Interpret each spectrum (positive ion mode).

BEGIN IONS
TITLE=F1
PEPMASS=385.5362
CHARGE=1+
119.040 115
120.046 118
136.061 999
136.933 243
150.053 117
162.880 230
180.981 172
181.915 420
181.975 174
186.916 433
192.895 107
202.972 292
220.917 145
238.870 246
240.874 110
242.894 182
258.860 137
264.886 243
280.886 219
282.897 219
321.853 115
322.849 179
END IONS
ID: Reads as inorganic or metal-containing ion. Retention 6.2 min.

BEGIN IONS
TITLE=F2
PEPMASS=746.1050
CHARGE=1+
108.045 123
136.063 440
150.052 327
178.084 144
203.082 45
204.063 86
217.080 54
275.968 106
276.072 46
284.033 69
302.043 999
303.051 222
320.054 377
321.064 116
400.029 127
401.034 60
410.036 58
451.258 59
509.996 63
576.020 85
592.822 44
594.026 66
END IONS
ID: Small ions: 136.063 C5H6N5+, 108.045 C6H6NO+. Retention 6.1 min.

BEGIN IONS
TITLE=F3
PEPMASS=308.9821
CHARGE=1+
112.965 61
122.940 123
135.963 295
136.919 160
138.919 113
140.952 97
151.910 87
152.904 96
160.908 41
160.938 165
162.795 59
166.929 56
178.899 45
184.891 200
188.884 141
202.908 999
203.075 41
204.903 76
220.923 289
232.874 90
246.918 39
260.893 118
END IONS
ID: Reads as inorganic or metal-containing ion. Retention 5.8 min.

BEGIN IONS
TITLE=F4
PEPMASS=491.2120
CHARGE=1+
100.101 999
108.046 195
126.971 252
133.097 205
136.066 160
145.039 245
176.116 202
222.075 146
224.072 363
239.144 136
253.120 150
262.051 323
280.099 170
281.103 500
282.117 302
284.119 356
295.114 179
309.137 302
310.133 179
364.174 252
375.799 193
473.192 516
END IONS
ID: Small ions: 133.097 C5H13N2O2+. Retention 5.8 min.

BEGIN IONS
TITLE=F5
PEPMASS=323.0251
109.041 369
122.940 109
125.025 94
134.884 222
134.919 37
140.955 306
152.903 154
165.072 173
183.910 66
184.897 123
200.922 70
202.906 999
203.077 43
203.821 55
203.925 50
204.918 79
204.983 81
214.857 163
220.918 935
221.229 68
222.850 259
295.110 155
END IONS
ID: Reads as inorganic or metal-containing ion. Retention 5.5 min.

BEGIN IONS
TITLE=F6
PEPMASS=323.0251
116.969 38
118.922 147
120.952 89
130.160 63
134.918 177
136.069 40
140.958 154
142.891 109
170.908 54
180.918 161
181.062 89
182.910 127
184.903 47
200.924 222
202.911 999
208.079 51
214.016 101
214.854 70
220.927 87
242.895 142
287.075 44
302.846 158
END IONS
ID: Reads as inorganic or metal-containing ion. Retention 5.8 min.

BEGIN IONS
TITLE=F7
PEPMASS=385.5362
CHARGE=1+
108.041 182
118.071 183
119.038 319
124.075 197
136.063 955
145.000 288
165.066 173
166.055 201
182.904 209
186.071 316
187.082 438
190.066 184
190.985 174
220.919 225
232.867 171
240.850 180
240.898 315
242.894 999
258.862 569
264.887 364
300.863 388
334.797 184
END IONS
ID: No confident match or formula. Retention 5.2 min.

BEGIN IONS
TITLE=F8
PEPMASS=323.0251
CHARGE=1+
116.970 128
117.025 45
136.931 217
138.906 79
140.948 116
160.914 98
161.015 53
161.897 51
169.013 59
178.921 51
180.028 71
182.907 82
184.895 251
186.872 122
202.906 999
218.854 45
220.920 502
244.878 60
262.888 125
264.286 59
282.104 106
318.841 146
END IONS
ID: Reads as inorganic or metal-containing ion. Retention 6.3 min.

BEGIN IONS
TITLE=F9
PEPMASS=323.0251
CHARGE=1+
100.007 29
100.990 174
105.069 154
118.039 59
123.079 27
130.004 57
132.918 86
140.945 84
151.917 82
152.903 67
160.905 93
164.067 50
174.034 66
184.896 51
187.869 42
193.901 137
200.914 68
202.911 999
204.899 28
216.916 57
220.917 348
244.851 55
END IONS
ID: Reads as inorganic or metal-containing ion. Retention 6.4 min.

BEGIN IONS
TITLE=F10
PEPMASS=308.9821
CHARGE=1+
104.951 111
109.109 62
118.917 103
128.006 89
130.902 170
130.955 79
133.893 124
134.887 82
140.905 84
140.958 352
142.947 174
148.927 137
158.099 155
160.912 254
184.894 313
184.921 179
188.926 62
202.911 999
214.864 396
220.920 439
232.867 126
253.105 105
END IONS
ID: Reads as inorganic or metal-containing ion. Retention 5.7 min.

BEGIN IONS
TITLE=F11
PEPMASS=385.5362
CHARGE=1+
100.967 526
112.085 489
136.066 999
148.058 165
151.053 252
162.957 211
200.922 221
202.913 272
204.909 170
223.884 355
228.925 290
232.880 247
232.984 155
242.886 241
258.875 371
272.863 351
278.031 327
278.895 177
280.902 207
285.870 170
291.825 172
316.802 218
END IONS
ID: Reads as inorganic or metal-containing ion. Retention 6.1 min.

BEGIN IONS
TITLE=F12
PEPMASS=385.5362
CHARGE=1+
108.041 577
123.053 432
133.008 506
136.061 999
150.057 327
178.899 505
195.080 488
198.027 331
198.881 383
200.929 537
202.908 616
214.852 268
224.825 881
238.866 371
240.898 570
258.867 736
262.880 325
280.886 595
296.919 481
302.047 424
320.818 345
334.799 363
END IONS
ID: Reads as inorganic or metal-containing ion. Retention 5.5 min.

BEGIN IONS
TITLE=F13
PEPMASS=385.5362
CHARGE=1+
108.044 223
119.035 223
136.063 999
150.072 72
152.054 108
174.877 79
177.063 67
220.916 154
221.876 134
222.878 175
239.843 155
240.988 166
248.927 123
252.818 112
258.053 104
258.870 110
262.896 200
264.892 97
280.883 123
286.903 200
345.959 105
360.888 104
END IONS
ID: Reads as inorganic or metal-containing ion. Retention 5.9 min.

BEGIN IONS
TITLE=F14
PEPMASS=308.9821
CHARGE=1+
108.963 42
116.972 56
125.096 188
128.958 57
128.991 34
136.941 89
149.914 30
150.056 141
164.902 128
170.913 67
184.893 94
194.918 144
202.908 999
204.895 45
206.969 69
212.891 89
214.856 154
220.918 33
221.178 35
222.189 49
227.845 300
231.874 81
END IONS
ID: Reads as inorganic or metal-containing ion. Retention 6.2 min.

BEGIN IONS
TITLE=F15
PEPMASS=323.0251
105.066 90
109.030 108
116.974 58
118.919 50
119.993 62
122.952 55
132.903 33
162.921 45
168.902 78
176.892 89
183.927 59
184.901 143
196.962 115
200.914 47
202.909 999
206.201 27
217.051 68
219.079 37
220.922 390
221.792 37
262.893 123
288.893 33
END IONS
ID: Reads as inorganic or metal-containing ion. Retention 5.9 min.

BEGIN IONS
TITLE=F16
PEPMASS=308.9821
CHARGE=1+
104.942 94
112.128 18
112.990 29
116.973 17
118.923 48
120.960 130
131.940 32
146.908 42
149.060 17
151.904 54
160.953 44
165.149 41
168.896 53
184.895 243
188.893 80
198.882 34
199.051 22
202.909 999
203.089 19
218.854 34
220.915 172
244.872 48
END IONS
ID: Reads as inorganic or metal-containing ion. Retention 5.3 min.

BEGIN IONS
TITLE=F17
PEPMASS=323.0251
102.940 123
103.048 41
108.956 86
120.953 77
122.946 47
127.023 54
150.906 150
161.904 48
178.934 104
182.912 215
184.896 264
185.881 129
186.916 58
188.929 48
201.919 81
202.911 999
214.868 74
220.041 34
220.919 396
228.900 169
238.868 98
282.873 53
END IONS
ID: Reads as inorganic or metal-containing ion. Retention 5.7 min.

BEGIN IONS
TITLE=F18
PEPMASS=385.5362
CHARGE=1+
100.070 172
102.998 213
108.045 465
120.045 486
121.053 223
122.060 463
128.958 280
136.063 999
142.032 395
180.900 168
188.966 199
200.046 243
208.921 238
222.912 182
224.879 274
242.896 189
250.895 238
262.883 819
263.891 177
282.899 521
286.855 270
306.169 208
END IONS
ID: Small ions: 136.063 C5H6N5+, 122.060 C7H8NO+, 108.045 C6H6NO+. Retention 5.4 min.

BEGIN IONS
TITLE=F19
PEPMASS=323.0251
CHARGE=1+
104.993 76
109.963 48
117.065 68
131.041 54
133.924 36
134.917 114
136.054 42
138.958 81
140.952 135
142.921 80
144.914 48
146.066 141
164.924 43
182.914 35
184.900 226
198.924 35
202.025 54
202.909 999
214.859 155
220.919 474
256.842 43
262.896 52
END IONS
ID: Reads as inorganic or metal-containing ion. Retention 6.2 min.

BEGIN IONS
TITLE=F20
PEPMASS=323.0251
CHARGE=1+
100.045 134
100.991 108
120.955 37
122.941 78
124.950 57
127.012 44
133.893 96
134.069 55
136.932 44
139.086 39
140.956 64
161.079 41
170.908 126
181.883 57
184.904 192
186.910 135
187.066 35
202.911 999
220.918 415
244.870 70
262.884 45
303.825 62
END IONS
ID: Reads as inorganic or metal-containing ion. Retention 5.4 min.

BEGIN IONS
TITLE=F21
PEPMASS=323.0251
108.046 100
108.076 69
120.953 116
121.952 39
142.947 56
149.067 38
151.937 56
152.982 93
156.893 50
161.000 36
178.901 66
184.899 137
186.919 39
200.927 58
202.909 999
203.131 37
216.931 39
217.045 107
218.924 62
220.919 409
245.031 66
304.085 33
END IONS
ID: Reads as inorganic or metal-containing ion. Retention 5.6 min.

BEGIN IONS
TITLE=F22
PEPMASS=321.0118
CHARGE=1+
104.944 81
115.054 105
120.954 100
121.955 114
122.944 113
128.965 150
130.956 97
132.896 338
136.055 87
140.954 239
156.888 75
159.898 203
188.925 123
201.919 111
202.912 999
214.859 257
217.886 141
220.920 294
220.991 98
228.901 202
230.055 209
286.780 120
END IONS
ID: Reads as inorganic or metal-containing ion. Retention 6.1 min.

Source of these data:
Listed for the study as a whole: Human, Rat, Mouse, Monkey
Acquired on: 6530 QTOF/MS
Time: 4 h
Material: liver microsomes
Title: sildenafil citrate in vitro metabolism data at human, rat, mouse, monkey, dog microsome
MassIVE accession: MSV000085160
